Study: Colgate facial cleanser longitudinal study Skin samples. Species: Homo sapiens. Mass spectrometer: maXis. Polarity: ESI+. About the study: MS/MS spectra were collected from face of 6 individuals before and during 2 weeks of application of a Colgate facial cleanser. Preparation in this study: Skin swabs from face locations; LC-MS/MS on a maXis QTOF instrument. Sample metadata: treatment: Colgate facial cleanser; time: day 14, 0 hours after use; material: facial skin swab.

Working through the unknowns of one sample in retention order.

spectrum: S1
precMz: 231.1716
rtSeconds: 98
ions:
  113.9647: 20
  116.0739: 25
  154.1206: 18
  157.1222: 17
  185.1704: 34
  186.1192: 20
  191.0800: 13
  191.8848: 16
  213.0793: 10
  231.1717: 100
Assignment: The ion is C11H23N2O3+. This scan alone may not settle the call.

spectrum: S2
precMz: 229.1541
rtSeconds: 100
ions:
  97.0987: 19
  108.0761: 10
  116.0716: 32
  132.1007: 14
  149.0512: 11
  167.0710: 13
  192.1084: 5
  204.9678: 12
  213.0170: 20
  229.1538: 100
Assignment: Tentative composition C11H21N2O3+. This scan alone may not settle the call.

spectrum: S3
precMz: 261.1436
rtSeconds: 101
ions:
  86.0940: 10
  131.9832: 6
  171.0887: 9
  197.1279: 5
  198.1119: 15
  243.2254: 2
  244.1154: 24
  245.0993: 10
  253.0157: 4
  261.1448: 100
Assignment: The ion is C11H21N2O5+. This scan alone may not settle the call.

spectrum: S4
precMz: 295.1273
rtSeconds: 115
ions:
  84.0415: 6
  119.0450: 7  # C3H7N2O3+
  120.0775: 5
  133.0984: 9
  136.0759: 11  # C8H10NO+
  166.0858: 61  # C9H12NO2+
  166.1627: 4
  167.0874: 17
  177.1592: 6
  186.0935: 11
  195.1028: 8  # C11H15O3+
  207.0490: 4
  219.2119: 8
  232.0985: 5
  248.2321: 6
  251.2327: 4
  253.2121: 6
  255.2384: 11
  261.2028: 7
  263.1794: 8
  278.1123: 9
  279.1077: 6
  293.1808: 6
  293.2047: 7
  293.2441: 5
  295.1272: 100  # precursor
Assignment: Tentatively Glutamylphenylalanine, NC(CCC(=O)NC(Cc1ccccc1)C(=O)O)C(=O)O (C14H18N2O5, [M+H]+).
Possible structures for C14H18N2O5 [M+H]+ (probability): Glutamylphenylalanine, NC(CCC(=O)NC(Cc1ccccc1)C(=O)O)C(=O)O, p=61%; something else, p=39%

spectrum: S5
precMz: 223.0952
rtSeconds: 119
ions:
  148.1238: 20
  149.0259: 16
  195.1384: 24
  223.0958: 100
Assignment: Tentative composition C12H15O4+. This scan alone may not settle the call.

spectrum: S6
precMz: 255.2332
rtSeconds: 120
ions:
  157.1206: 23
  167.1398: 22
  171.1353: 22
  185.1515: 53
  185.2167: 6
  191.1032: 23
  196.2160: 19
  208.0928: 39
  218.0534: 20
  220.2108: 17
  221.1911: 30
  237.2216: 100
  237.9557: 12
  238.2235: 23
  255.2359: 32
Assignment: Tentative composition C16H31O2+. Much of the strong signal is not assigned to this ion.

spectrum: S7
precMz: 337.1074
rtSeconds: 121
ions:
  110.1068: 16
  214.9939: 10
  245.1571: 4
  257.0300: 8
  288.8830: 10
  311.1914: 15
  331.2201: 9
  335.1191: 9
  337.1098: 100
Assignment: Tentative composition C15H22NaO5S+. Another ion of the same compound would help confirm this.

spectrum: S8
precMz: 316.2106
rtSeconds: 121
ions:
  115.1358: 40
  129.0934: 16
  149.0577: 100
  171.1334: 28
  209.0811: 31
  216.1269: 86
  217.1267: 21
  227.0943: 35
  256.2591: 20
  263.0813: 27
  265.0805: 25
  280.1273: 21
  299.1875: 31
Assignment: No annotation.

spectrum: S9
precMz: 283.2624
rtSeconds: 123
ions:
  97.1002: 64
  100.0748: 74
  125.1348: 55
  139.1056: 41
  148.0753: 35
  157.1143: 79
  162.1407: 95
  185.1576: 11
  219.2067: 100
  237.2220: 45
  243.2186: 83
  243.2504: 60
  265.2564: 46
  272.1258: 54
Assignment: Losses from the precursor: C2H6O to 237.2220. Small ions: 97.1002 C7H13+.

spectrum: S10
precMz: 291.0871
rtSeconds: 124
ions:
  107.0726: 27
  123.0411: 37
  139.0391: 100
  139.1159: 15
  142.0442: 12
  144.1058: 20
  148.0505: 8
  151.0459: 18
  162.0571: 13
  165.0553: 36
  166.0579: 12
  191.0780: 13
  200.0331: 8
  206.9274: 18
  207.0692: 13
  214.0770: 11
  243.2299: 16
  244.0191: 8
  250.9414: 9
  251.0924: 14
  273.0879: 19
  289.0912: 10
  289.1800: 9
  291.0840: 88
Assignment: Tentatively epicatechin, Oc1cc(O)c2c(c1)OC(c1ccc(O)c(O)c1)C(O)C2 or a related isomer (C15H14O6, [M+H]+). Much of the strong signal is not assigned to this ion.

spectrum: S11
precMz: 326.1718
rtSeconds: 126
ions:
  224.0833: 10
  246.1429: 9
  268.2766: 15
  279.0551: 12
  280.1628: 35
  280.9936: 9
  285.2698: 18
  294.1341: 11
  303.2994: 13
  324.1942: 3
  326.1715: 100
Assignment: Tentative composition C15H24N3O5+. This scan alone may not settle the call.

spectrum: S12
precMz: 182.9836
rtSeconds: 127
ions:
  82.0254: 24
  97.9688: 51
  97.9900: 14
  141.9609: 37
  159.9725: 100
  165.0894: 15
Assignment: Reads as inorganic or metal-containing ion.

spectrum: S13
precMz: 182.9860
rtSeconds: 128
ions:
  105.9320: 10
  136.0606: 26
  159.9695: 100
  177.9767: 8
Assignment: Reads as inorganic or metal-containing ion.

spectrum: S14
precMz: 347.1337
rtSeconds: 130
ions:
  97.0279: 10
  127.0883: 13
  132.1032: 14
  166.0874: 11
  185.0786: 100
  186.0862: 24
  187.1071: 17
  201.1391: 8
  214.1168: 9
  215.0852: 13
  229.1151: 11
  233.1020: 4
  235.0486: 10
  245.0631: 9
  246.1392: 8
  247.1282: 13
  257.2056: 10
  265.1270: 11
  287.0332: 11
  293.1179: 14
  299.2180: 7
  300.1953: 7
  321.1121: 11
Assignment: The ion is C15H23O9+. This scan alone may not settle the call. Much of the strong signal is not assigned to this ion.

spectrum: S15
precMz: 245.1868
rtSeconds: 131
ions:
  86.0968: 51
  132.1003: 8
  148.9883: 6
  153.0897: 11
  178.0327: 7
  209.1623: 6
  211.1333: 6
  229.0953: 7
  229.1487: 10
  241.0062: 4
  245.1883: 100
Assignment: Small ions: 86.0968 C5H12N+. Often a marker: 86.0968 (leucine or isoleucine immonium); isomers are possible. Tentative formulas, best first: C12H25N2O3+ (34% of fragment height).
